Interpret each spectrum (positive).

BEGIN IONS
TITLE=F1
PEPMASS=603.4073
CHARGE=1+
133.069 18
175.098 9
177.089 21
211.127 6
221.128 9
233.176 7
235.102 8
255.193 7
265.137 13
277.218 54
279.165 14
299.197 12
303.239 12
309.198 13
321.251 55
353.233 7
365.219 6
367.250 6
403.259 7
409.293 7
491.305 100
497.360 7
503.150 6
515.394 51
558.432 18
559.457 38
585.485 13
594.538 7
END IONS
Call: Tentative composition C32H59O10+. A better scan would help confirm this. Some main peaks are unassigned, so the spectrum may be mixed. Eluted at 801 s.

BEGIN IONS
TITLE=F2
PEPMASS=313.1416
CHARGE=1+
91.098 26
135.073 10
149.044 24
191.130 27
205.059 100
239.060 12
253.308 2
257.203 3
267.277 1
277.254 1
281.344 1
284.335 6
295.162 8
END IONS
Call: Composition C19H21O4+; not identified further. A better scan would help confirm this. Some main peaks are unassigned, so the spectrum may be mixed. Eluted at 776 s.

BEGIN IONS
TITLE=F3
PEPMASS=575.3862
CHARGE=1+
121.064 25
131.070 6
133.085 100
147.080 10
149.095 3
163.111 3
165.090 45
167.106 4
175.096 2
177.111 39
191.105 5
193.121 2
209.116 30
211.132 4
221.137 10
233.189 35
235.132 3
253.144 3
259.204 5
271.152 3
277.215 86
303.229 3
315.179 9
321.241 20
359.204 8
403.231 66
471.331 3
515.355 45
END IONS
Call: Small ions: 133.085 C6H13O3+, 131.070 C6H11O3+, 121.064 C8H9O+. No confident formula. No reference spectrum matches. Eluted at 784 s.

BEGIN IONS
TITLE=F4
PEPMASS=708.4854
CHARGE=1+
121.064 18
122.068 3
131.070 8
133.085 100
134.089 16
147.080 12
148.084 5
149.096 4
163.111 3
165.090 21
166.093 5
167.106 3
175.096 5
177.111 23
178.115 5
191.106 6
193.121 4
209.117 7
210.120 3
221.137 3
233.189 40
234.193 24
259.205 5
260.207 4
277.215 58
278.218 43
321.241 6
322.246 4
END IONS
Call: [M+NH4]+ of C36H66O12; a weak lead is CCCCCCCCc1ccc(OCCOCCOCCOCCOCCOCCOCCOCCOCCOCCOCCO)cc1 or something close to it. (p = 0.51). Eluted at 779 s.
Candidates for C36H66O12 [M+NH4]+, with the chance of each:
- CCCCCCCCc1ccc(OCCOCCOCCOCCOCCOCCOCCOCCOCCOCCOCCO)cc1: 0.21
- Octoxynol-11, CC(C)(C)CC(C)(C)c1ccc(OCCOCCOCCOCCOCCOCCOCCOCCOCCOCCOCCO)cc1: 0.19
- not listed: 0.60
Peak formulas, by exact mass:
- 321.241: C20H33O3+
- 277.215: C18H29O2+
- 259.205: C18H27O+
- 233.189: C16H25O+
- 209.117: C12H17O3+
- 191.106: C12H15O2+
- 177.111: C8H17O4+
- 175.096: C8H15O4+
- 165.090: C10H13O2+
- 149.096: C10H13O+
- 147.080: C10H11O+
- 133.085: C6H13O3+
- 131.070: C6H11O3+
- 121.064: C8H9O+

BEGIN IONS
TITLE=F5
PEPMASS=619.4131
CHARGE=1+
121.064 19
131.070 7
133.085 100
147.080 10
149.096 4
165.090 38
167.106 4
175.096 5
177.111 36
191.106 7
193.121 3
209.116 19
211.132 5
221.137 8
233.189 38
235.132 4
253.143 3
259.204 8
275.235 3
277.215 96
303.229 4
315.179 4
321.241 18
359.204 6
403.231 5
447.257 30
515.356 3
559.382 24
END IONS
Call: Small ions: 133.085 C6H13O3+, 131.070 C6H11O3+, 121.064 C8H9O+. Tentative formulas, best first: C31H59N2O10+, score 0.48. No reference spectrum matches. Eluted at 778 s.

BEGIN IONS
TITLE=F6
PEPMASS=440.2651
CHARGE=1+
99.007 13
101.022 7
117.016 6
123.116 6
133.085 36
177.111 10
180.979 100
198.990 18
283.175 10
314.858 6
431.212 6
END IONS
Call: Tentatively Docusate, CCCCC(CC)COC(=O)CC(C(=O)OCC(CC)CCCC)S(=O)(=O)O (C20H38O7S, [M+NH4]+). Class: Fatty Acyls. (p = 0.64). Eluted at 792 s.
Candidates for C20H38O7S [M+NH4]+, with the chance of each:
- Docusate, CCCCC(CC)COC(=O)CC(C(=O)OCC(CC)CCCC)S(=O)(=O)O: 0.64
- 1,4-dioctoxy-1,4-dioxobutane-2-sulfonic acid, CCCCCCCCOC(=O)CC(C(=O)OCCCCCCCC)S(=O)(=O)O: 0.07
- 1,4-di(octan-3-yloxy)-1,4-dioxobutane-2-sulfonic acid, CCCCCC(CC)OC(=O)CC(C(=O)OC(CC)CCCCC)S(=O)(=O)O: 0.04
- 4-hexadecoxy-4-oxo-3-sulfobutanoic acid, CCCCCCCCCCCCCCCCOC(=O)C(CC(=O)O)S(=O)(=O)O: 0.04
- 1,4-di(octan-4-yloxy)-1,4-dioxobutane-2-sulfonic acid, CCCCC(CCC)OC(=O)CC(C(=O)OC(CCC)CCCC)S(=O)(=O)O: 0.03
- not listed: 0.18
Peak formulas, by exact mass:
- 283.175: C12H27O7+
- 198.990: C4H7O7S+
- 180.979: C4H5O6S+
- 177.111: C8H17O4+
- 133.085: C6H13O3+
- 123.116: C9H15+
- 101.022: C4H5O3+
- 99.007: C4H3O3+

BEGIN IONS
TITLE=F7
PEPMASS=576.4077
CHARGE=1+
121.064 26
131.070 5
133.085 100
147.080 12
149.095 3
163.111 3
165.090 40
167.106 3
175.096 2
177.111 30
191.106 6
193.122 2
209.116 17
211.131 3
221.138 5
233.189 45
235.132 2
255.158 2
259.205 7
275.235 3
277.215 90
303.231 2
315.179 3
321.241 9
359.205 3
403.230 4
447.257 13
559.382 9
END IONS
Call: Tentatively Anapoe-X-114, CC(C)(C)CC(C)(C)c1ccc(OCCOCCOCCOCCOCCOCCOCCOCCO)cc1 (C30H54O9, [M+NH4]+). (p = 0.61). Eluted at 775 s.
Candidates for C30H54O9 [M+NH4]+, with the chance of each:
- Anapoe-X-114, CC(C)(C)CC(C)(C)c1ccc(OCCOCCOCCOCCOCCOCCOCCOCCO)cc1: 0.61
- not listed: 0.39
Peak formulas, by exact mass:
- 559.382: C30H55O9+ (NH3 lost)
- 447.257: C22H39O9+
- 403.230: C20H35O8+
- 277.215: C18H29O2+
- 259.205: C18H27O+
- 233.189: C16H25O+
- 221.138: C10H21O5+
- 209.116: C12H17O3+
- 191.106: C12H15O2+
- 177.111: C8H17O4+
- 165.090: C10H13O2+
- 147.080: C10H11O+
- 133.085: C6H13O3+
- 131.070: C6H11O3+
- 121.064: C8H9O+

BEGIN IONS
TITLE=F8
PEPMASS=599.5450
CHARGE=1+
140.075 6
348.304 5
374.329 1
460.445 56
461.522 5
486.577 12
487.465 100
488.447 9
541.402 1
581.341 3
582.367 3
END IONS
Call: Composition C35H67N8+; not identified further. A better scan would help confirm this. Eluted at 789 s.

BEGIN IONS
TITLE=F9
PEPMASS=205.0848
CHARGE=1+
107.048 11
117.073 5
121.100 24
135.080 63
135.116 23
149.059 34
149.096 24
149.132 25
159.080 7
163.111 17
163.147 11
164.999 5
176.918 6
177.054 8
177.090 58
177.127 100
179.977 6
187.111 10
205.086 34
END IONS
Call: Tentative composition C12H13O3+. (p = 0.71). Eluted at 786 s.
Peak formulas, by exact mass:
- 205.086: C12H13O3+ precursor
- 177.090: C11H13O2+ (CO lost)
- 177.054: C10H9O3+ (C2H4 lost)
- 159.080: C11H11O+ (CH2O2 lost)
- 149.096: C10H13O+ (C2O2 lost)
- 149.059: C9H9O2+ (C3H4O lost)
- 135.080: C9H11O+ (C3H2O2 lost)
- 121.100: C9H13+ (C3O3 lost)
- 107.048: C7H7O+ (C5H6O2 lost)

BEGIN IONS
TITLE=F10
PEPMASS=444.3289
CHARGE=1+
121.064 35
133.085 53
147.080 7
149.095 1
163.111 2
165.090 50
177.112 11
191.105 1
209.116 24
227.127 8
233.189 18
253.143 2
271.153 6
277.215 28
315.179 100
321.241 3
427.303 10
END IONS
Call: Likely CC(C)(C)CC(C)(C)c1ccc(OCCOCCOCCOCCOCCO)cc1 (C24H42O6, [M+NH4]+). (p = 0.71). Eluted at 805 s.
Candidates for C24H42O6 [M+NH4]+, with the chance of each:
- CC(C)(C)CC(C)(C)c1ccc(OCCOCCOCCOCCOCCO)cc1: 0.71
- CCCCCC(C)(C)c1ccc(OCCOCCOCCOCCOCCO)cc1: 0.04
- not listed: 0.25
Peak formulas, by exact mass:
- 427.303: C24H43O6+ (NH3 lost)
- 315.179: C16H27O6+ (*c1ccc(OCCOCCOCCOCCOCCO)cc1)
- 271.153: C14H23O5+
- 233.189: C16H25O+ (*CCOc1ccc(C(C)(C)CC(C)(C)C)cc1)
- 227.127: C12H19O4+
- 209.116: C12H17O3+
- 165.090: C10H13O2+
- 147.080: C10H11O+
- 121.064: C8H9O+

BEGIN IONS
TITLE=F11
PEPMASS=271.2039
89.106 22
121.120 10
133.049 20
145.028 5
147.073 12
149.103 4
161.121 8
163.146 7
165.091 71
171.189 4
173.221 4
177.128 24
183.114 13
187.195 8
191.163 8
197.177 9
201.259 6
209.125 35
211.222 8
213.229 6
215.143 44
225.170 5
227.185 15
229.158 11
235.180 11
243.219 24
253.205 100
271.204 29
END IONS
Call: Composition C19H27O+; not identified further. A better scan would help confirm this. Some main peaks are unassigned, so the spectrum may be mixed. Eluted at 773 s.

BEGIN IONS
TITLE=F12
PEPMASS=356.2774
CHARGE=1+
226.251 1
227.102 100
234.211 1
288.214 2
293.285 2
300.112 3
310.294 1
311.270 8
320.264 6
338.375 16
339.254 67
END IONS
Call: Tentative composition C20H38NO4+. Some main peaks are unassigned, so the spectrum may be mixed. Eluted at 782 s.

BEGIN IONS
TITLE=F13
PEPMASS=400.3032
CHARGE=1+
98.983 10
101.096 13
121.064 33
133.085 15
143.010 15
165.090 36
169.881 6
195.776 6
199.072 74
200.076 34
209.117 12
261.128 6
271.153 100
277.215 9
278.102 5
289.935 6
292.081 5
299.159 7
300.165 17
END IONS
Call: Likely Triton X-45(n=4), CC(C)(C)CC(C)(C)c1ccc(OCCOCCOCCOCCO)cc1 (C22H38O5, [M+NH4]+). (p = 0.71). Eluted at 791 s.
Candidates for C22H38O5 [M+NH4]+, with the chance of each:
- Triton X-45(n=4), CC(C)(C)CC(C)(C)c1ccc(OCCOCCOCCOCCO)cc1: 0.71
- not listed: 0.29
Peak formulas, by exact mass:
- 271.153: C14H23O5+ (*c1ccc(OCCOCCOCCOCCO)cc1)
- 209.117: C12H17O3+
- 165.090: C10H13O2+
- 121.064: C8H9O+
- 101.096: C6H13O+

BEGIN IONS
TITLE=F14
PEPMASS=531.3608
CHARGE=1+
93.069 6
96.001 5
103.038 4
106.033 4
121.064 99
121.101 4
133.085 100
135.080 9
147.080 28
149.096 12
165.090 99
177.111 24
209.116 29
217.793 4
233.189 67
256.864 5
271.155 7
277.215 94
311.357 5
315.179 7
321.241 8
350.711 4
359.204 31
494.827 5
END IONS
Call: Tentative composition C27H51N2O8+. (p = 0.58). Eluted at 772 s.
Candidates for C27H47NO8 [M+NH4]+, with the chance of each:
- CC(C)(C)CC(C)(C)c1ccc(OCCOCCOCCOCCOCCOCCOC(N)=O)cc1 (in silico): 0.20
- not listed: 0.80
Peak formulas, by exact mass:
- 359.204: C18H31O7+
- 321.241: C20H33O3+
- 315.179: C16H27O6+
- 277.215: C18H29O2+
- 233.189: C16H25O+
- 209.116: C12H17O3+
- 165.090: C10H13O2+
- 149.096: C10H13O+
- 147.080: C10H11O+
- 135.080: C9H11O+
- 121.101: C9H13+
- 121.064: C8H9O+
- 103.038: C4H7O3+
- 93.069: C7H9+

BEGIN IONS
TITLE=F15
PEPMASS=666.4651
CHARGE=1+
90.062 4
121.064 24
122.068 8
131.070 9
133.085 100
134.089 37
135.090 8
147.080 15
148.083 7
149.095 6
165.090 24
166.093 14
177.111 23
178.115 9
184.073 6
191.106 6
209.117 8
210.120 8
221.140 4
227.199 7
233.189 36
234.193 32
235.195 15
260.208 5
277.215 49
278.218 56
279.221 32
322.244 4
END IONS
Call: Tentative composition C34H66NO11+. What was isolated is the M+2 isotope of that ion. (p = 0.73). Eluted at 787 s.

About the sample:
Organism or sample type: Homo sapiens
Instrument: LTQ Orbitrap Velos
Study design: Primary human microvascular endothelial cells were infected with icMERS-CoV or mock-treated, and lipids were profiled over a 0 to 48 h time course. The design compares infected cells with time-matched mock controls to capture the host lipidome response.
Sample metadata: method: lipidomics, positive mode, HSS T3 column, LTQ Orbitrap Velos; material: primary human microvascular endothelial cells; time: 12 h; treatment: mock infection; extract: MPLEx chloroform phase (lipids)
Project: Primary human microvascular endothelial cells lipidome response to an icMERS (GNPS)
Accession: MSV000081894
